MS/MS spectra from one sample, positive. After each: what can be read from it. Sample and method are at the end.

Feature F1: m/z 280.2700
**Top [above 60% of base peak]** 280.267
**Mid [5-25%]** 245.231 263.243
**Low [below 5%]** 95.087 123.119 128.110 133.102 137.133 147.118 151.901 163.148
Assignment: Neutral losses: NH3 to 263.243. Small ions: 128.110 C7H14NO+. No formula scored well. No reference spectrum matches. Eluted at 23.8 min.

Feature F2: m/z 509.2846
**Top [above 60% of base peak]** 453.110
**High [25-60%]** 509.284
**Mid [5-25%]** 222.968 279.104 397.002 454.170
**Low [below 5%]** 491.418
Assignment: Tentative composition C29H43NaO4P+. Another ion of the same compound would help confirm this. Much of the strong signal is not assigned to this ion. Eluted at 23.9 min.

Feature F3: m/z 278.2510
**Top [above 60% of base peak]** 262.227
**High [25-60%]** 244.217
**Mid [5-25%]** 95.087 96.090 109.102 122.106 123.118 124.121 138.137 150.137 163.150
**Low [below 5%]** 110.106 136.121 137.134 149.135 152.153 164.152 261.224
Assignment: Ion formula C18H32NO+; adduct and structure open. This scan alone may not settle the call. Eluted at 24.0 min.

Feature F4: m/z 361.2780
**Top [above 60% of base peak]** 361.278 [C23H37O3+ precursor]
**High [25-60%]** 257.229 [C19H29+ (C4H8O3 lost)]
**Mid [5-25%]** 91.055 [C7H7+] 116.054 119.087 [C9H11+] 268.303 343.266 [C23H35O2+ (H2O lost)]
**Low [below 5%]** 123.118 [C9H15+] 137.134 [C10H17+] 163.150 [C12H19+ (C11H18O3 lost)] 231.974 237.151 [C14H21O3+ (C9H16 lost)] 240.271 269.307 277.220 [C18H29O2+ (C5H8O lost)] 285.225 [C20H29O+ (C3H8O2 lost)] 301.257 [C21H33O+ (C2H4O2 lost)] 325.256 [C23H33O+ (2 H2O lost)]
Assignment: C23H37O3+; most likely C23H36O3 as [M+H]+. No structure assigned. Eluted at 24.1 min.

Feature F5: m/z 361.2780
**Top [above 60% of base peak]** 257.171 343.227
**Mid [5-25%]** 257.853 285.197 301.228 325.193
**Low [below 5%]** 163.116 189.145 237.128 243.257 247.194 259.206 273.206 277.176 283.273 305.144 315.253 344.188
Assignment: Ion formula C23H37O3+; adduct and structure open. This scan alone may not settle the call. Much of the strong signal is not assigned to this ion. Eluted at 24.1 min.

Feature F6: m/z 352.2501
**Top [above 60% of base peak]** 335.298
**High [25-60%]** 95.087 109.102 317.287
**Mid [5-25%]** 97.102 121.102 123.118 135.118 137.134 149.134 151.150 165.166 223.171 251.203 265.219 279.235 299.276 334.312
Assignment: Small ions: 97.102 C7H13+. No formula scored well. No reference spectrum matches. Eluted at 24.2 min.

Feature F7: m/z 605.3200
**Top [above 60% of base peak]** 335.158 549.296 [C30H47O5P2+ (C3H4O lost)]
**High [25-60%]** 271.167 279.102 493.224
**Mid [5-25%]** 215.168 [C12H23O3+] 223.026 241.068 297.110 343.118 437.210 547.443 587.720
**Low [below 5%]** 159.042 213.224 243.204 353.184 588.508
Assignment: [M+H]+ of C33H50O6P2, probably Bis (2,4-di-tert-butylphenyl) pentaerythritol diphosphite, CC(C)(C)c1ccc(OP2OCC3(CO2)COP(Oc2ccc(C(C)(C)C)cc2C(C)(C)C)OC3)c(C(C)(C)C)c1. Likely class: Benzene and substituted derivatives. This scan alone may not settle the call. Eluted at 24.2 min.
Structure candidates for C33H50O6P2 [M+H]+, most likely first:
Bis (2,4-di-tert-butylphenyl) pentaerythritol diphosphite, CC(C)(C)c1ccc(OP2OCC3(CO2)COP(Oc2ccc(C(C)(C)C)cc2C(C)(C)C)OC3)c(C(C)(C)C)c1, p=0.73
other, p=0.27

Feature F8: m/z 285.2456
**Top [above 60% of base peak]** 285.246 [C17H33O3+ precursor]
**Mid [5-25%]** 95.087 [C7H11+ (C10H22O3 lost)] 109.102 [C8H13+ (C9H20O3 lost)] 123.118 [C9H15+ (C8H18O3 lost)] 211.208 [C14H27O+ (C3H6O2 lost)] 229.219 [C14H29O2+ (C3H4O lost)]
**Low [below 5%]** 97.102 [C7H13+ (C10H20O3 lost)] 103.077 [C5H11O2+ (C12H22O lost)] 111.118 [C8H15+ (C9H18O3 lost)] 117.092 [C6H13O2+ (C11H20O lost)] 131.108 [C7H15O2+ (C10H18O lost)] 137.134 [C10H17+ (C7H16O3 lost)] 145.124 151.150 [C11H19+ (C6H14O3 lost)] 153.005 159.140 160.978 193.197 [C14H25+ (C3H8O3 lost)]
Assignment: Tentatively the lipid MG 14:0 (C17H34O4, [M+H-H2O]+). Eluted at 24.8 min.

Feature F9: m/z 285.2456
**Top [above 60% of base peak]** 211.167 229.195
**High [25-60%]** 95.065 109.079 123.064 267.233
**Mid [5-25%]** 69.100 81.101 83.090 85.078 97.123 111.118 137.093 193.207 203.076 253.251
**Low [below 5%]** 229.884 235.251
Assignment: Ion formula C17H33O3+; adduct and structure open. This scan alone may not settle the call. Much of the strong signal is not assigned to this ion. Eluted at 24.9 min.

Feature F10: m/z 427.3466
**Top [above 60% of base peak]** 301.241 [C17H33O4+ (C8H14O lost)]
**High [25-60%]** 283.230 [C17H31O3+ (C8H16O2 lost)] 337.277 [C21H37O3+ (C4H10O2 lost)] 355.288 [C21H39O4+ (C4H8O lost)]
**Mid [5-25%]** 219.213 [C16H27+] 237.224 [C16H29O+ (C9H18O4 lost)] 265.219 [C17H29O2+ (C8H18O3 lost)]
**Low [below 5%]** 95.087 [C7H11+] 109.102 [C8H13+] 121.103 123.118 135.118 139.113 149.134 247.208 255.235 319.266 409.339
Assignment: Tentative composition C25H47O5+. This scan alone may not settle the call. Eluted at 24.9 min.

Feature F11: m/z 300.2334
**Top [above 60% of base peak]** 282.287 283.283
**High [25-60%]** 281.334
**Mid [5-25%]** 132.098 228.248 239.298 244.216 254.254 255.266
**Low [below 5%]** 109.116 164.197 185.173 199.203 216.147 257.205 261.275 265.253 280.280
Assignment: Ion formula C18H31NNaO+; adduct and structure open. Another ion of the same compound would help confirm this. Much of the strong signal is not assigned to this ion. Eluted at 25.0 min.

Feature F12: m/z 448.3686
**Top [above 60% of base peak]** 171.140 [C10H19O2+]
**Low [below 5%]** 109.921 130.142 157.089 167.120 199.042 285.831 306.887 354.778
Assignment: Tentative composition C24H50NO6+. This scan alone may not settle the call. Eluted at 25.0 min.

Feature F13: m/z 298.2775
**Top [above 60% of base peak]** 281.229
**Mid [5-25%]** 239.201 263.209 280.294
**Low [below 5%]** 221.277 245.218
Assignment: Tentative composition C18H36NO2+. Much of the strong signal is not assigned to this ion. Eluted at 25.1 min.

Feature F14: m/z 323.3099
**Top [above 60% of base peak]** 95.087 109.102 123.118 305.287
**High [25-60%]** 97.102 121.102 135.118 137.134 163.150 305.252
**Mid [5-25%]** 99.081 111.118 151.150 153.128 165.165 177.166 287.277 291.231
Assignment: Small ions: 111.118 C8H15+, 97.102 C7H13+. Tentative formulas, best first: C20H39N2O+ 0.08. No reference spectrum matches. Eluted at 25.3 min.

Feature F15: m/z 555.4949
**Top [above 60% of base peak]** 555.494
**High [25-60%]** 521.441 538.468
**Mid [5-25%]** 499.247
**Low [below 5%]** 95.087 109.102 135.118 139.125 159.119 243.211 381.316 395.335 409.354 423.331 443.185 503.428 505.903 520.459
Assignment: Neutral losses: NH3 to 538.468, H2O + NH3 to 520.459. Tentative formulas, best first: C36H63N2O2+ 0.23. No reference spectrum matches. Eluted at 25.3 min.

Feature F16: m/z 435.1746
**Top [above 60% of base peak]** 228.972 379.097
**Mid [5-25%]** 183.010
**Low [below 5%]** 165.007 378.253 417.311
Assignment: Ion formula C19H33O7P2+; adduct and structure open. This scan alone may not settle the call. Much of the strong signal is not assigned to this ion. Eluted at 25.4 min.

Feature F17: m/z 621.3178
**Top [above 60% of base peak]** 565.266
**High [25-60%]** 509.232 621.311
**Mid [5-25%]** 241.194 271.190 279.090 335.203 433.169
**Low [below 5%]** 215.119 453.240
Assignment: Ion formula C33H51O7P2+; adduct and structure open. This scan alone may not settle the call. Eluted at 25.4 min.

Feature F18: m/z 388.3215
**Top [above 60% of base peak]** 119.087 [C9H11+] 388.316
**High [25-60%]** 332.136
**Mid [5-25%]** 149.037 149.097 [C10H13O+] 162.849 263.236 268.302 [C18H38N+ (C7H4O2 lost)] 312.090 319.926 331.136 370.312 [C25H40NO+ (H2O lost)] 371.299 [C25H39O2+ (NH3 lost)]
Assignment: Tentative composition C25H42NO2+. Eluted at 25.7 min.

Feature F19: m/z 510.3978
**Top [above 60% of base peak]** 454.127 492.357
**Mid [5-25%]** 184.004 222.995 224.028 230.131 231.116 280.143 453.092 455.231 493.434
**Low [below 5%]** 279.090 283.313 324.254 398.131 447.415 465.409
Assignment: Tentative composition C26H57NO6P+. This scan alone may not settle the call. Eluted at 25.9 min.

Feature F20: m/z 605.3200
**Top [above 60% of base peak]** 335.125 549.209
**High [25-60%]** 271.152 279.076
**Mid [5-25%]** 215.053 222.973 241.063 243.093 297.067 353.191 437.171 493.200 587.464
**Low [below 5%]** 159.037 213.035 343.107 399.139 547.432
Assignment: Ion formula C33H51O6P2+; adduct and structure open. This scan alone may not settle the call. Eluted at 26.2 min.

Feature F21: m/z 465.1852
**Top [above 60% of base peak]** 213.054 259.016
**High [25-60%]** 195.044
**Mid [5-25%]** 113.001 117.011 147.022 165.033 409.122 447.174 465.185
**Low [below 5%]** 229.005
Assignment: Tentative formulas, best first: C29H25N2O4+ 0.14. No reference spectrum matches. Eluted at 26.2 min.

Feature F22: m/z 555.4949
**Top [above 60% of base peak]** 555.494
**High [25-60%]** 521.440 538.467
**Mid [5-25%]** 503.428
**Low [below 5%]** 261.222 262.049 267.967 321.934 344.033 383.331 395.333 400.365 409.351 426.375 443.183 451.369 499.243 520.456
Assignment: Tentative composition C36H63N2O2+. Another ion of the same compound would help confirm this. Eluted at 26.4 min.

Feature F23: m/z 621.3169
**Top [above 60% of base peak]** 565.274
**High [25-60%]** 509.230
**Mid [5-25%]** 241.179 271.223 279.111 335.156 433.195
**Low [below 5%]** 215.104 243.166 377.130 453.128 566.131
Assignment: Ion formula C33H51O7P2+; adduct and structure open. This scan alone may not settle the call. Eluted at 26.5 min.

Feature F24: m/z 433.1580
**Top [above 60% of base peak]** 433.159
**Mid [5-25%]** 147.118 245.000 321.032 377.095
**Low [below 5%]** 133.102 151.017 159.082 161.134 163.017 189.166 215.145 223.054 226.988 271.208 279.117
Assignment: Neutral losses: C4H8 to 377.095. Tentative formulas, best first: C20H25N4O5S+ 0.21. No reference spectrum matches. Eluted at 26.6 min.

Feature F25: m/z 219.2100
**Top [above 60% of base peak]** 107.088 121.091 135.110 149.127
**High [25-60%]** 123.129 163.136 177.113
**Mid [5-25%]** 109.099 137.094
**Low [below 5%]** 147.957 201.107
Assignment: Ion formula C16H27+; adduct and structure open. This scan alone may not settle the call. Much of the strong signal is not assigned to this ion. Eluted at 26.8 min.

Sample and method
Organism or sample type: Mus musculus
MS platform: LTQ Orbitrap Velos
Preparation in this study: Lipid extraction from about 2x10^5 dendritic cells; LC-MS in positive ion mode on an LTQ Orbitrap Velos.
This injection: treatment: West Nile virus wild type (WNV-NY); time: 4 h; method: lipidomics, positive mode, LTQ Orbitrap Velos; material: dendritic cells
Study: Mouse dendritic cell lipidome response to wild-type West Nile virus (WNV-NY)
